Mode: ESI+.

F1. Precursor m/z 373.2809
84.0808,74.9 C5H10N+
85.0841,4.1
86.0964,40.2 C5H12N+
101.1074,7.5 C5H13N2+
129.1024,100.0 C6H13N2O+
130.1056,7.1
197.1650,8.3 C11H21N2O+
199.1807,9.9 C11H23N2O+
224.1755,4.5 C12H22N3O+
225.1595,3.1
227.1752,4.5 C12H23N2O2+
242.1857,8.3 C12H24N3O2+
245.1864,4.8 C12H25N2O3+
373.2805,21.0 C18H37N4O4+ (precursor)
Annotation: C18H37N4O4+; most likely C18H36N4O4 as [M+H]+. No structure assigned. Estimated probability 0.99. Eluted at 2.0 min.
Structure candidates for C18H36N4O4 [M+H]+, most likely first: Lys-Leu-Leu, CC(C)CC(NC(=O)C(CC(C)C)NC(=O)C(N)CCCCN)C(=O)O, p=0.08; Lys-Leu-Ile, CCC(C)C(NC(=O)C(CC(C)C)NC(=O)C(N)CCCCN)C(=O)O, p=0.04; Lys-Ile-Leu, CCC(C)C(NC(=O)C(N)CCCCN)C(=O)NC(CC(C)C)C(=O)O, p=0.04; Lys-Ile-Ile, CCC(C)C(NC(=O)C(NC(=O)C(N)CCCCN)C(C)CC)C(=O)O, p=0.04; something else, p=0.80

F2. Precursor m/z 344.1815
70.0654,14.1 C4H8N+
72.0810,10.7 C4H10N+
86.0964,21.1 C5H12N+
89.0597,7.7 C4H9O2+
116.0707,100.0 C5H10NO2+
117.0741,4.7
133.0860,5.5 C6H13O3+
141.1024,7.4 C7H13N2O+
156.1018,3.5
183.1129,3.6
186.1239,14.1 C8H16N3O2+
200.1396,8.8 C9H18N3O2+
201.1236,36.2 C9H17N2O3+
229.1185,7.4 C10H17N2O4+
Annotation: Tentatively Asp-Ile-Pro, CCC(C)C(NC(=O)C(N)CC(=O)O)C(=O)N1CCCC1C(=O)O or a related isomer (C15H25N3O6, [M+H]+). Estimated probability 0.56. Eluted at 2.0 min.
Structure candidates for C15H25N3O6 [M+H]+, most likely first: Asp-Ile-Pro, CCC(C)C(NC(=O)C(N)CC(=O)O)C(=O)N1CCCC1C(=O)O, p=0.56; Asp-Leu-Pro, CC(C)CC(NC(=O)C(N)CC(=O)O)C(=O)N1CCCC1C(=O)O, p=0.05; something else, p=0.39

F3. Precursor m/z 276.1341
86.0964,4.8 C5H12N+
99.0552,8.9 C4H7N2O+
132.0812,5.3 C9H10N+
136.0762,4.5 C8H10NO+
146.0602,11.3 C9H8NO+
159.0910,5.4 C10H11N2+
174.2251,4.2
188.0708,100.0 C11H10NO2+ loss of C3H8N2O
189.0742,12.9
190.0938,4.3
205.0972,53.8 C11H13N2O2+ loss of C3H5NO
206.1010,5.1
237.0761,5.1
276.1347,9.1 C14H18N3O3+ (precursor)
Annotation: [M+H]+ of C14H17N3O3; probably Alanyl-tryptophan, CC(N)C(=O)NC(Cc1c[nH]c2ccccc12)C(=O)O or a near isomer. Estimated probability 0.71. Eluted at 2.0 min.
Structure candidates for C14H17N3O3 [M+H]+, most likely first: Alanyl-tryptophan, CC(N)C(=O)NC(Cc1c[nH]c2ccccc12)C(=O)O, p=0.71; something else, p=0.29

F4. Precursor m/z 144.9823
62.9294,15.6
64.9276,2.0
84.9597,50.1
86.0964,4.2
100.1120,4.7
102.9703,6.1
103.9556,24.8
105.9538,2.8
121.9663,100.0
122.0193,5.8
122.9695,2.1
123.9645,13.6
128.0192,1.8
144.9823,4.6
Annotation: Likely inorganic or metal-containing ion. Estimated probability 0.80. Eluted at 2.0 min.

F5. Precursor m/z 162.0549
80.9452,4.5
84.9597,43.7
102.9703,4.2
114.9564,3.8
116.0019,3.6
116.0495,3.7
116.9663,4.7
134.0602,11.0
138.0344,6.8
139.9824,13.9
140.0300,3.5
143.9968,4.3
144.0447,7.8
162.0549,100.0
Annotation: Ion formula probably C9H8NO2+. Eluted at 2.0 min.

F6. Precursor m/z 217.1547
74.0240,4.2 C2H4NO2+
80.9481,9.9
86.0965,84.1 C5H12N+
91.8912,4.3
128.9510,4.2
144.0809,100.0
145.0846,9.7
146.1177,86.1 C7H16NO2+ loss of C3H5NO
157.1335,24.8 C8H17N2O+ loss of C2H4O2
176.9723,8.1
182.1181,14.0 C10H16NO2+ loss of H2O + NH3
194.9738,7.1
200.1285,19.6 C10H18NO3+ loss of NH3
217.1547,7.1 C10H21N2O3+ (precursor)
Annotation: C10H21N2O3+; most likely C10H20N2O3 as [M+H]+. No structure assigned. A better scan would help confirm this. Estimated probability 0.78. Eluted at 2.0 min.

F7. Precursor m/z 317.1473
70.0654,11.3 C4H8N+
86.0965,53.4 C5H12N+
116.0707,15.8 C5H10NO2+
159.1128,8.6 C7H15N2O2+
199.1807,25.7
200.1845,7.6
204.0633,14.4 C9H11NNaO3+
227.1752,7.2
233.1394,8.8
259.1187,29.2 C13H18NNaO3+•
277.1294,100.0 C13H20NNaO4+•
284.1137,10.3
302.1247,61.0 C14H19N2NaO4+•
317.1471,39.6 C15H22N2NaO4+ (precursor)
Annotation: Tentatively H-Leu-Tyr-OH, CC(C)CC(N)C(=O)NC(Cc1ccc(O)cc1)C(=O)O or a related isomer (C15H22N2O4, [M+Na]+). Likely class: Carboxylic acids and derivatives. Estimated probability 0.57. Eluted at 2.1 min.
Structure candidates for C15H22N2O4 [M+Na]+, most likely first: H-Leu-Tyr-OH, CC(C)CC(N)C(=O)NC(Cc1ccc(O)cc1)C(=O)O, p=0.06; H-Tyr-Ile-OH, CCC(C)C(NC(=O)C(N)Cc1ccc(O)cc1)C(=O)O, p=0.05; H-Tyr-Leu-OH, CC(C)CC(NC(=O)C(N)Cc1ccc(O)cc1)C(=O)O, p=0.04; Ile-Tyr, CCC(C)C(N)C(=O)NC(Cc1ccc(O)cc1)C(=O)O, p=0.04; something else, p=0.81

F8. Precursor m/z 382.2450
70.0654,15.4 C4H8N+
72.0811,14.0 C4H10N+
84.0809,14.1 C5H10N+
86.0965,20.7 C5H12N+
110.0714,100.0 C5H8N3+
136.0758,7.4 C8H10NO+
138.0663,6.9 C6H8N3O+
178.1339,20.7 C10H16N3+
187.1780,7.8
192.1026,7.3 C11H14NO2+
223.1550,40.6 C11H19N4O+
237.1240,8.2 C12H17N2O3+
251.1502,53.3 C12H19N4O2+
382.2446,10.1 C18H32N5O4+ (precursor)
Annotation: Tentatively CCC(C)C(NC(=O)C(Cc1cnc[nH]1)NC(=O)C(N)CC(C)C)C(=O)O or a related isomer (C18H31N5O4, [M+H]+). Estimated probability 0.52. Eluted at 2.1 min.

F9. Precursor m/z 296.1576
74.0603,4.2 C3H8NO+
86.0964,11.7 C5H12N+
116.0708,13.1 C5H10NO2+
134.0814,35.7 C5H12NO3+
135.0846,5.4
136.0621,84.1
136.0760,100.0 C8H10NO+
137.0591,7.7 C8H9O2+
137.0654,22.4
137.0795,17.2
162.0410,50.2
163.0381,4.3
163.0444,12.7
296.1578,32.8 C12H23N3NaO4+ (precursor)
Annotation: C12H23N3NaO4+; most likely C12H23N3O4 as [M+Na]+. No structure assigned. Likely class: Carboxylic acids and derivatives. Another ion of the same compound would help confirm this. Estimated probability 0.89. Eluted at 2.1 min.

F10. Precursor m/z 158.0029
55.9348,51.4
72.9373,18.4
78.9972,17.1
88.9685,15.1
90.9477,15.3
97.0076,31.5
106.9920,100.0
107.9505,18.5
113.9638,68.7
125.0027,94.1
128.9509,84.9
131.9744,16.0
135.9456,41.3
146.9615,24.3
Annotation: Likely iron adduct ion: FeC5H10O2+. A better scan would help confirm this. Estimated probability 0.95. Eluted at 2.1 min.

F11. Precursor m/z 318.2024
60.0448,5.8 C2H6NO+
72.0810,8.1 C4H10N+
86.0965,25.4 C5H12N+
87.0553,9.8 C3H7N2O+
87.0998,2.1
118.0863,4.0
128.1071,3.9
159.1128,22.7 C7H15N2O2+
160.1161,2.3
173.1286,100.0 C8H17N2O2+
174.1320,10.0
187.1079,5.2 C8H15N2O3+
201.1237,22.3 C9H17N2O3+
231.1700,2.7
Annotation: Tentatively Ser-Val-Leu, CC(C)CC(NC(=O)C(NC(=O)C(N)CO)C(C)C)C(=O)O or a related isomer (C14H27N3O5, [M+H]+). Estimated probability 0.52. Eluted at 2.1 min.
Structure candidates for C14H27N3O5 [M+H]+, most likely first: Ser-Val-Ile, CCC(C)C(NC(=O)C(NC(=O)C(N)CO)C(C)C)C(=O)O, p=0.20; Ser-Val-Leu, CC(C)CC(NC(=O)C(NC(=O)C(N)CO)C(C)C)C(=O)O, p=0.15; Ser-Leu-Val, CC(C)CC(NC(=O)C(N)CO)C(=O)NC(C(=O)O)C(C)C, p=0.07; something else, p=0.58

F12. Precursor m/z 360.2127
70.0654,34.8 C4H8N+
72.0810,100.0 C4H10N+
84.0445,11.9 C4H6NO+
84.0809,13.3 C5H10N+
86.0965,92.0 C5H12N+
102.0550,13.0 C4H8NO2+
118.0863,46.1 C5H12NO2+
129.1025,11.5 C6H13N2O+
132.1021,65.3 C6H14NO2+
183.1132,55.0 C9H15N2O2+
197.1287,27.6 C10H17N2O2+
201.1236,52.5 C9H17N2O3+
215.1389,30.9 C10H19N2O3+
229.1179,13.7 C10H17N2O4+
Annotation: Tentatively Glu-Val-Ile, CCC(C)C(NC(=O)C(NC(=O)C(N)CCC(=O)O)C(C)C)C(=O)O or a related isomer (C16H29N3O6, [M+H]+). Estimated probability 0.52. Eluted at 2.2 min.
Structure candidates for C16H29N3O6 [M+H]+, most likely first: Glu-Val-Ile, CCC(C)C(NC(=O)C(NC(=O)C(N)CCC(=O)O)C(C)C)C(=O)O, p=0.25; Glu-Val-Leu, CC(C)CC(NC(=O)C(NC(=O)C(N)CCC(=O)O)C(C)C)C(=O)O, p=0.13; something else, p=0.62

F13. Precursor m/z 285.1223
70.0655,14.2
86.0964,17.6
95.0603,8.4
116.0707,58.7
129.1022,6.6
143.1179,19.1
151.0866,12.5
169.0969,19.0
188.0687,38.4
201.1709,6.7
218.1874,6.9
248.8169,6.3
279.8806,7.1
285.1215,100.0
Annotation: Low-mass fragments fit 169.0969 C8H13N2O2+, 151.0866 C8H11N2O+, 143.1179 C7H15N2O+, 129.1022 C6H13N2O+, 116.0707 C5H10NO2+, 95.0603 C5H7N2+, 86.0964 C5H12N+, 70.0655 C4H8N+. Eluted at 2.2 min.

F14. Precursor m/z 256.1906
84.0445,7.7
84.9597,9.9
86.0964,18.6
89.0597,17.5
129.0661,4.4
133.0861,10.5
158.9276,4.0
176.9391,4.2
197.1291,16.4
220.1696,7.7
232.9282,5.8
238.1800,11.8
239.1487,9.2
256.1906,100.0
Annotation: Ion formula probably C14H26NO3+. Eluted at 2.2 min.

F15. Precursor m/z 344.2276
70.0653,25.4
72.0810,31.1
84.0807,7.0
86.0964,55.1
89.0597,100.0 C4H9O2+
116.0707,53.3
133.0815,7.6
133.0862,58.9 C6H13O3+
134.0813,8.8
177.1120,9.6 C8H17O4+
185.1652,9.5
201.1236,24.6
214.1191,9.6
327.2008,24.5 C14H31O8+ loss of NH3
Annotation: Ion formula probably C14H34NO8+. Estimated probability 0.89. Eluted at 2.2 min.

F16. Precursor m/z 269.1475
84.0808,7.5 C5H10N+
86.0965,12.6 C5H12N+
87.9960,5.8
135.0029,7.4
168.0997,36.8 C7H15NNaO2+
225.1211,37.0 C9H18N2NaO3+ loss of C2H4O
269.1475,100.0 C11H22N2NaO4+ (precursor)
Annotation: C11H22N2NaO4+; most likely C11H22N2O4 as [M+Na]+. No structure assigned. Estimated probability 0.78. Eluted at 2.2 min.

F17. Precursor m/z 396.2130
70.0654,6.6 C4H8N+
72.0811,4.1 C4H10N+
74.0603,6.3 C3H8NO+
84.0445,4.4 C4H6NO+
84.0809,5.0 C5H10N+
86.0965,24.8 C5H12N+
101.0710,18.2 C4H9N2O+
129.1024,5.3 C6H13N2O+
136.0761,9.0 C8H10NO+
143.1181,6.4 C7H15N2O+
182.0816,5.0 C9H12NO3+
187.1443,100.0 C9H19N2O2+
188.1479,11.9
215.1391,26.3 C10H19N2O3+
Annotation: C19H30N3O6+; most likely C19H29N3O6 as [M+H]+. No structure assigned. Estimated probability 0.99. Eluted at 2.2 min.
Structure candidates for C19H29N3O6 [M+H]+, most likely first: Thr-Leu-Tyr, CC(C)CC(NC(=O)C(N)C(C)O)C(=O)NC(Cc1ccc(O)cc1)C(=O)O, p=0.27; Thr-Ile-Tyr, CCC(C)C(NC(=O)C(N)C(C)O)C(=O)NC(Cc1ccc(O)cc1)C(=O)O, p=0.11; something else, p=0.62

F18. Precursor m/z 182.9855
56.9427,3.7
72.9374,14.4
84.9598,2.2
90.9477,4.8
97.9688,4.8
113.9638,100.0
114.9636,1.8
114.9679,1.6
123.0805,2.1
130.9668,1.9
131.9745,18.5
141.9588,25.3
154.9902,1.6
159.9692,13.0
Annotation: Likely inorganic or metal-containing ion. Estimated probability 0.80. Eluted at 2.2 min.

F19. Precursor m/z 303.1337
72.0810,100.0 C4H10N+
86.0965,49.4 C5H12N+
90.9766,22.4
111.1170,12.5 C8H15+
120.0810,10.8 C8H10N+
132.1021,21.2 C6H14NO2+
143.1182,36.3
146.1177,13.3
171.1129,34.4 C8H15N2O2+
195.0921,49.9 C13H11N2+
203.1393,22.5
285.1233,78.8 C16H17N2O3+ loss of H2O
286.1264,13.0
303.1334,68.8 C16H19N2O4+ (precursor)
Annotation: C16H19N2O4+; most likely C16H18N2O4 as [M+H]+. No structure assigned. A better scan would help confirm this. Estimated probability 0.83. Eluted at 2.3 min.
Structure candidates for C16H18N2O4 [M+H]+, most likely first: Aspergillspin B, OCC(O)C(O)CC(O)c1nccc2c1[nH]c1ccccc12, p=0.42; something else, p=0.58

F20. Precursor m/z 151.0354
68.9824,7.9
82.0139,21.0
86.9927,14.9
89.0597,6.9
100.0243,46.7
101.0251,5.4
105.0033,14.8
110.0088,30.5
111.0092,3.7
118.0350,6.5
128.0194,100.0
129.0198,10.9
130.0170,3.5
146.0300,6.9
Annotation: Likely magnesium adduct ion: MgC5H7N2O2+. Estimated probability 0.79. Eluted at 2.3 min.

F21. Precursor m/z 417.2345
70.0653,24.3 C4H8N+
72.0810,46.5 C4H10N+
84.0808,7.0 C5H10N+
86.0965,100.0 C5H12N+
87.0999,6.1
110.0713,9.2 C5H8N3+
120.0810,8.9 C8H10N+
129.1022,8.0 C6H13N2O+
169.1338,12.7 C9H17N2O+
173.0925,8.7 C7H13N2O3+
187.0719,11.4 C7H11N2O4+
201.1237,11.3 C9H17N2O3+
217.1370,7.2
231.1701,7.5 C11H23N2O3+
Annotation: Ion formula probably C18H33N4O7+. Estimated probability 0.66. Eluted at 2.3 min.

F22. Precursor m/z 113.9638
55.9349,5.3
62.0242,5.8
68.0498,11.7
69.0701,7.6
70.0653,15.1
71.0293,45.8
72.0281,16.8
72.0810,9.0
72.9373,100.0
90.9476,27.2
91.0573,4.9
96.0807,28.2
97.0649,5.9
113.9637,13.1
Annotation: Likely iron adduct ion: FeC2H4NO+. Estimated probability 0.97. Eluted at 2.3 min.

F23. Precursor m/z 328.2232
70.0654,91.8 C4H8N+
71.0686,3.7
72.0810,11.6 C4H10N+
84.0809,3.2
86.0965,29.9 C5H12N+
98.0602,3.2
169.1336,4.2 C9H17N2O+
183.1495,25.1 C10H19N2O+
211.1441,19.3 C11H19N2O2+
215.1390,100.0 C10H19N2O3+
216.1425,7.3
229.1543,8.0 C11H21N2O3+ loss of C5H9NO
249.1099,15.1
328.2229,15.1 C16H30N3O4+ (precursor)
Annotation: Tentatively CCC(C)C(NC(=O)C1CCCN1C(=O)C(N)C(C)C)C(=O)O or a related isomer (C16H29N3O4, [M+H]+). Estimated probability 0.52. Eluted at 2.3 min.
Structure candidates for C16H29N3O4 [M+H]+, most likely first: Ile-Pro-Val, CCC(C)C(N)C(=O)N1CCCC1C(=O)NC(C(=O)O)C(C)C, p=0.28; Leu-Pro-Val, CC(C)CC(N)C(=O)N1CCCC1C(=O)NC(C(=O)O)C(C)C, p=0.10; CCC(C)C(NC(=O)C1CCCN1C(=O)C(N)C(C)C)C(=O)O, p=0.03; something else, p=0.59

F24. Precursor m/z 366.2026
60.0448,10.7 C2H6NO+
70.0654,22.4 C4H8N+
84.0807,10.5 C5H10N+
86.0965,100.0 C5H12N+
90.9766,12.7
104.0528,15.3
120.0810,30.2 C8H10N+
129.1024,13.0 C6H13N2O+
136.0760,20.1 C8H10NO+
157.1335,77.7 C8H17N2O+
165.0547,11.6 C9H9O3+
182.0813,17.8 C9H12NO3+
185.1287,33.3 C9H17N2O2+
251.1213,10.7
Annotation: Tentatively Ala-Ile-Tyr, CCC(C)C(NC(=O)C(C)N)C(=O)NC(Cc1ccc(O)cc1)C(=O)O or a related isomer (C18H27N3O5, [M+H]+). Estimated probability 0.52. Eluted at 2.3 min.
Structure candidates for C18H27N3O5 [M+H]+, most likely first: Ile-Ala-Tyr, CCC(C)C(N)C(=O)NC(C)C(=O)NC(Cc1ccc(O)cc1)C(=O)O, p=0.17; Ala-Ile-Tyr, CCC(C)C(NC(=O)C(C)N)C(=O)NC(Cc1ccc(O)cc1)C(=O)O, p=0.10; Leu-Ala-Tyr, CC(C)CC(N)C(=O)NC(C)C(=O)NC(Cc1ccc(O)cc1)C(=O)O, p=0.06; something else, p=0.67

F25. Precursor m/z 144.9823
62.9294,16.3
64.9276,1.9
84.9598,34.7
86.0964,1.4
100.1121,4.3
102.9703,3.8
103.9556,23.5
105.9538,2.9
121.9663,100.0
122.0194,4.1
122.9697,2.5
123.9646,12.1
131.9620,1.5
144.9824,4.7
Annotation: Likely inorganic or metal-containing ion. Estimated probability 0.80. Eluted at 2.4 min.

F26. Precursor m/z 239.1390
84.0809,9.3 C5H10N+
84.9598,5.8
89.0598,22.8
91.8916,4.7
130.0864,5.5 C6H12NO2+
133.0862,7.6
135.0443,12.5 C8H7O2+
148.1121,13.0 C10H14N+ loss of C2H5NO3
175.1233,17.5 C11H15N2+ loss of CH2O2 + H2O
179.0704,100.0 C10H11O3+ loss of C2H8N2
180.0738,23.7
211.1443,21.3 C11H19N2O2+ loss of CO
216.9510,5.9
239.1383,5.2 C12H19N2O3+ (precursor)
Annotation: Ion formula probably C12H19N2O3+. Estimated probability 0.84. Eluted at 2.4 min.

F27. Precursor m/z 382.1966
60.0448,5.6 C2H6NO+
86.0964,7.7 C5H12N+
87.0553,12.8 C3H7N2O+
132.1021,3.9
135.0680,1.6
136.0759,37.9 C8H10NO+
137.0792,3.0
160.0757,5.4 C10H10NO+
178.0864,15.3 C10H12NO2+
223.1076,100.0 C11H15N2O3+
224.1113,10.7
251.1024,11.8 C12H15N2O4+
252.1058,1.8
295.1648,1.6
Annotation: Tentatively Ser-Tyr-Ile, CCC(C)C(NC(=O)C(Cc1ccc(O)cc1)NC(=O)C(N)CO)C(=O)O or a related isomer (C18H27N3O6, [M+H]+). Estimated probability 0.52. Eluted at 2.4 min.
Structure candidates for C18H27N3O6 [M+H]+, most likely first: Ser-Tyr-Ile, CCC(C)C(NC(=O)C(Cc1ccc(O)cc1)NC(=O)C(N)CO)C(=O)O, p=0.18; Ser-Tyr-Leu, CC(C)CC(NC(=O)C(Cc1ccc(O)cc1)NC(=O)C(N)CO)C(=O)O, p=0.13; something else, p=0.69

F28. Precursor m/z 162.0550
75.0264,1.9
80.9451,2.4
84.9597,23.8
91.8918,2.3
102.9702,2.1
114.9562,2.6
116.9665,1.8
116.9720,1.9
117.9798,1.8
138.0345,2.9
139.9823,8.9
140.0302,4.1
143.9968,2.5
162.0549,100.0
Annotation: Likely metal adduct ion. Estimated probability 0.53. Eluted at 2.4 min.

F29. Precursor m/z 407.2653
62.0604,46.5 C2H8NO+
70.0653,22.6 C4H8N+
72.0810,17.7 C4H10N+
84.0808,78.7 C5H10N+
86.0964,38.1 C5H12N+
123.0440,16.4 C7H7O2+
129.1024,100.0 C6H13N2O+
136.0760,25.5 C8H10NO+
137.0598,17.3 C8H9O2+
147.0441,24.8 C9H7O2+
163.0752,45.6 C10H11O2+
189.0913,17.9 C12H13O2+
250.1184,18.0 C12H16N3O3+
407.2645,19.6 C21H35N4O4+ (precursor)
Annotation: C21H35N4O4+; most likely C21H34N4O4 as [M+H]+. No structure assigned. A better scan would help confirm this. Estimated probability 0.77. Eluted at 2.4 min.
Structure candidates for C21H34N4O4 [M+H]+, most likely first: Lys-Leu-Phe, CC(C)CC(NC(=O)C(N)CCCCN)C(=O)NC(Cc1ccccc1)C(=O)O, p=0.12; Lys-Ile-Phe, CCC(C)C(NC(=O)C(N)CCCCN)C(=O)NC(Cc1ccccc1)C(=O)O, p=0.09; Leu-Lys-Phe, CC(C)CC(N)C(=O)NC(CCCCN)C(=O)NC(Cc1ccccc1)C(=O)O, p=0.04; something else, p=0.75

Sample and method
Organism or sample type: Homo sapiens
Instrument: Q Exactive
Preparation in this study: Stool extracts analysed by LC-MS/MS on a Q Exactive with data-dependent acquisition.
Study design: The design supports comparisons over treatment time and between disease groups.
Sample metadata: material: feces; time: week 14; clinical group: inflammatory bowel disease
Title: Untargeted Metabolomics Samples UCSD
